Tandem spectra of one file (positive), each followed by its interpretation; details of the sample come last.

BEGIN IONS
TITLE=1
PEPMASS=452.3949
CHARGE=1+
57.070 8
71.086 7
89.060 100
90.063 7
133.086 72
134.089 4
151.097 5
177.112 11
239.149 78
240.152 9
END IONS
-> Likely CCCCCCCCCCCCCCOCCOCCOCCOCCOCCO or a close isomer (C24H50O6, [M+NH4]+). Likely class: Organooxygen compounds. Eluted at 396 s.
Peaks:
239.149 = C10H23O6+
151.097 = C6H15O4+
71.086 = C5H11+
57.070 = C4H9+
Chance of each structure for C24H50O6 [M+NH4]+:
CCCCCCCCCCCCCCOCCOCCOCCOCCOCCO 0.74
not listed 0.26

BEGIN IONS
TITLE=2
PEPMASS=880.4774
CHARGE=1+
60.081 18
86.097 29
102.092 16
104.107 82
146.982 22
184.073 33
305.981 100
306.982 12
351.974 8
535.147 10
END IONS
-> Low-mass fragments fit 104.107 C5H14NO+, 102.092 C5H12NO+, 86.097 C5H12N+, 60.081 C3H10N+. Often a marker: 104.107 (choline); isomers are possible. Eluted at 397 s.

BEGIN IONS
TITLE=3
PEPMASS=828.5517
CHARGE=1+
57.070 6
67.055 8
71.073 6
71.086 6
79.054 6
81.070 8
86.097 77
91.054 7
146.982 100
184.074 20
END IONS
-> Likely the lipid PC 38:6 (C46H80NO8P, [M+Na]+). Eluted at 398 s.
Peaks:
146.982 = C2H5NaO4P+
91.054 = C7H7+
86.097 = C5H12N+
81.070 = C6H9+
79.054 = C6H7+
71.086 = C5H11+
67.055 = C5H7+
57.070 = C4H9+

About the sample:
Sample origin: Mus musculus
Mass spectrometer: Q Exactive
Method: C18 positive mode DDA Q Exactive
Material: serum
Title: Maternal Infant Mouse Antibiotics
